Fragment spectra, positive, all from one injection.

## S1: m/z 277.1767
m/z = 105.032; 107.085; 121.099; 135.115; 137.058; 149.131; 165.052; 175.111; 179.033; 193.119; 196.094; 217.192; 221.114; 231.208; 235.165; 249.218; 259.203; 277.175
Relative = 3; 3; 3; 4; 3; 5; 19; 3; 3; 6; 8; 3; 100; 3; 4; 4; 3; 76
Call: Tentative formulas, best first: C12H25N2O5+ (37% of fragment height). Neutral losses: C4H8 to 221.114. Eluted at 11.1 min.

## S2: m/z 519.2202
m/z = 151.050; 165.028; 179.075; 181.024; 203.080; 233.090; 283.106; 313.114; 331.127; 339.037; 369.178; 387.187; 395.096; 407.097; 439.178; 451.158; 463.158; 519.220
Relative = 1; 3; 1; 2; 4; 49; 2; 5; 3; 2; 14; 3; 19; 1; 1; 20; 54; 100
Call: Neutral losses: C4H8 to 463.158, C5H8 to 451.158. Eluted at 11.2 min.

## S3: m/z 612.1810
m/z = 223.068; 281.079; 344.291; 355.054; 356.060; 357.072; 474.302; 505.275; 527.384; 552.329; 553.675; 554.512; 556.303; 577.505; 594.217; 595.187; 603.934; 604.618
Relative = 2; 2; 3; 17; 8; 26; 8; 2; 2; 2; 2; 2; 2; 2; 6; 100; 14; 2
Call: Reads as siloxane background ion. This scan alone may not settle the call. Eluted at 11.4 min.

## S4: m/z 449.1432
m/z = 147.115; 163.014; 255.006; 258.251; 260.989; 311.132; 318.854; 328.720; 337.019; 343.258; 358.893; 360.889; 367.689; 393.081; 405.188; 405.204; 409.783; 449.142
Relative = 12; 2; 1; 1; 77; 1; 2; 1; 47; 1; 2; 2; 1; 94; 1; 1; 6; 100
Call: Tentative formulas, best first: C22H25O10+ (57% of fragment height). Top candidate: [M+H]+ of C22H24O10. Assuming C22H25O10+: peaks explained: 393.081 C18H17O10+, 337.019 C14H9O10+, 260.989 C8H5O10+. Neutral losses: C4H8 to 393.081. Eluted at 11.5 min.

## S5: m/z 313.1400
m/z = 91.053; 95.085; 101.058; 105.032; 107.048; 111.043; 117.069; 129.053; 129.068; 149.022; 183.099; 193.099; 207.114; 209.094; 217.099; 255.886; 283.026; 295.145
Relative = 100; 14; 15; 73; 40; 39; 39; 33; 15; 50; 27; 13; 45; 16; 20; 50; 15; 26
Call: Small ions: 95.085 C7H11+. Eluted at 11.6 min.

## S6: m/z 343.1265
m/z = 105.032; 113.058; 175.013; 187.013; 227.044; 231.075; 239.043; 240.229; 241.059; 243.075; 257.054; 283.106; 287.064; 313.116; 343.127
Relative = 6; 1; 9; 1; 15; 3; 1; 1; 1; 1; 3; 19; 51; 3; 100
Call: Neutral losses: C4H8 to 287.064, C2H4O2 to 283.106. Eluted at 12.1 min.

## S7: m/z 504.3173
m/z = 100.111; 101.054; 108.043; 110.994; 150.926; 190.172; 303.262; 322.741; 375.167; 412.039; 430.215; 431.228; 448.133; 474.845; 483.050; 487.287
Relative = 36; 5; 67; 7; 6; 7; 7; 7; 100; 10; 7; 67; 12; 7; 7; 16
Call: Not annotated. Eluted at 12.2 min.

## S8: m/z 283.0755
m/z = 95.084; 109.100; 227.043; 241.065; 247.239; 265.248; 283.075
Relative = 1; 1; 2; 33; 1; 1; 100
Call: Tentative formulas, best first: C20H11O2+ (57% of fragment height). Neutral losses: C2H2O to 241.065. Eluted at 12.2 min.

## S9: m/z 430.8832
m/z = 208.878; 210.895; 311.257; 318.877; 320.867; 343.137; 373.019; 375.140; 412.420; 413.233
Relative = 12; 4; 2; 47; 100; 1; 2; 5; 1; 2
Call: Reads as inorganic or metal-containing ion. This scan alone may not settle the call. Eluted at 12.2 min.

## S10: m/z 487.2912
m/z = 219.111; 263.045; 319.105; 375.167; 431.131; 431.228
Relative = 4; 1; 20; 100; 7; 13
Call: Tentative formulas, best first: C26H39N4O5+ (89% of fragment height). Neutral losses: C4H8 to 431.228. Eluted at 12.3 min.

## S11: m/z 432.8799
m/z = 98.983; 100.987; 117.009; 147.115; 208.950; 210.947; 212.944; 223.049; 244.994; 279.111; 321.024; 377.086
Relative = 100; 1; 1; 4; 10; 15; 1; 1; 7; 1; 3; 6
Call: Reads as inorganic or metal-containing ion. Eluted at 12.3 min.

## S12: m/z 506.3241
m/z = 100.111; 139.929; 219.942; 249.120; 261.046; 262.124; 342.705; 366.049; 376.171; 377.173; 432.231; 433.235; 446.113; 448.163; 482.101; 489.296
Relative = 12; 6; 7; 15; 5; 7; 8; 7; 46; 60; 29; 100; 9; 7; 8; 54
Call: Tentative formulas, best first: C25H49NO7P+ (45% of fragment height). Assuming C25H49NO7P+: fragment formulas: 489.296 C25H46O7P+, 433.235 C21H38O7P+, 377.173 C17H30O7P+. Neutral losses: NH3 to 489.296. Eluted at 12.7 min.

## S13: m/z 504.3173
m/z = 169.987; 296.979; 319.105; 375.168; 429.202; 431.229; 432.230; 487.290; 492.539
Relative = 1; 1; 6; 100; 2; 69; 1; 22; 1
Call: Neutral losses: NH3 to 487.290. Eluted at 13.8 min.

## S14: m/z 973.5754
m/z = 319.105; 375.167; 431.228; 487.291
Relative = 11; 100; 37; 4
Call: Best ion formula, uncertain: C54H82N2NaO12+. This scan alone may not settle the call. Eluted at 13.8 min.
Peak formulas, by exact mass: 319.105 C17H16N2NaO3+

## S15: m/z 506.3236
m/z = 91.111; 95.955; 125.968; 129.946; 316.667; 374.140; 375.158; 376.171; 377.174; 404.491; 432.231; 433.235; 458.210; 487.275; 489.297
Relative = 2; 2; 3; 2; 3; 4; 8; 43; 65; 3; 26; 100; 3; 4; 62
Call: Tentative formulas, best first: C25H49NO7P+ (47% of fragment height); C30H45NNaO4+ (47% of fragment height). Assuming C25H49NO7P+: peaks explained: 489.297 C25H46O7P+, 433.235 C21H38O7P+, 377.174 C17H30O7P+. Neutral losses: NH3 to 489.297. Eluted at 14.2 min.

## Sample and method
Organism or sample type: Homo sapiens
MS platform: LTQ Orbitrap Velos
Time: 7 h
Strain: Calu-3
Extract: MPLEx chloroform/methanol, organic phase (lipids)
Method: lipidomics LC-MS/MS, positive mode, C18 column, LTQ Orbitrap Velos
Treatment: mock infection
Material: cultured lung cells, lipid extract
Project: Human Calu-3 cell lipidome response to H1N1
